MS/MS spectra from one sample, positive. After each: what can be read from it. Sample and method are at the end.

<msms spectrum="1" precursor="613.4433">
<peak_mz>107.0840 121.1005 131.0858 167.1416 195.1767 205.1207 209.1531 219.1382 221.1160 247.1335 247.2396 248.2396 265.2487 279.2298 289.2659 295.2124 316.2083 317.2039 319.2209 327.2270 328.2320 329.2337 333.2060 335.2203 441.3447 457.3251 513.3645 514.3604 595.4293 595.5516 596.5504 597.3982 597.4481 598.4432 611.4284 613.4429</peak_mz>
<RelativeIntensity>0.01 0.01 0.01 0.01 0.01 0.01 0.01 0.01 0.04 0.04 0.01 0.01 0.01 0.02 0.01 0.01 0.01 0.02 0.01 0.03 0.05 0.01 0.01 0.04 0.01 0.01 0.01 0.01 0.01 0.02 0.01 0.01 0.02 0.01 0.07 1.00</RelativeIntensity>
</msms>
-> Best ion formula, uncertain: C36H62NaO6+. It comes off at 505 s.

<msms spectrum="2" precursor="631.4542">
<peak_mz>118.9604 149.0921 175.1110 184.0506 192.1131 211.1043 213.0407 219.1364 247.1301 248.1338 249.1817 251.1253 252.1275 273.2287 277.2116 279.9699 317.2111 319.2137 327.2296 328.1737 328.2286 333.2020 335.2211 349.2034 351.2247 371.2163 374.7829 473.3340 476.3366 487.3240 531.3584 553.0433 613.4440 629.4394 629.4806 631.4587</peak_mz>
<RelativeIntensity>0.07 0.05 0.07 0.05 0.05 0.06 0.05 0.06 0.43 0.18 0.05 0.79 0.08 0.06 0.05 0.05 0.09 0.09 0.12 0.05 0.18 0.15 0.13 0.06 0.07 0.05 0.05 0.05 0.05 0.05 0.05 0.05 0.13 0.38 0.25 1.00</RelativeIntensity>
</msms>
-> Precursor loses H2O to 613.4440. Fragments with one fitting formula: 149.0921 C5H13N2O3+. It comes off at 506 s.

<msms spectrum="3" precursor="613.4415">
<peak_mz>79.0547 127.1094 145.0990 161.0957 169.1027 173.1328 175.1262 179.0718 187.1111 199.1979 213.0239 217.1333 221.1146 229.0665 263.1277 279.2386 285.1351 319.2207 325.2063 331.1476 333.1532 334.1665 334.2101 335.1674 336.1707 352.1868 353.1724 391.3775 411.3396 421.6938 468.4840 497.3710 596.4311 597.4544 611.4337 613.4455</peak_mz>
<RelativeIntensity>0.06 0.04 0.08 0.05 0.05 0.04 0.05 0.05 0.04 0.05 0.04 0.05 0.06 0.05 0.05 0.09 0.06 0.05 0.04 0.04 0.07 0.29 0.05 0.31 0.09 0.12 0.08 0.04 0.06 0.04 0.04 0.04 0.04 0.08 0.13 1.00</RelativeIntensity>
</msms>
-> Fragments with one fitting formula: 173.1328 C13H17+, 79.0547 C6H7+. It comes off at 483 s.

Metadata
Source: Mus musculus
Instrument: impact
Health: healthy
Material: caecum tissue
Extract: methanol-water (1:1)
Method: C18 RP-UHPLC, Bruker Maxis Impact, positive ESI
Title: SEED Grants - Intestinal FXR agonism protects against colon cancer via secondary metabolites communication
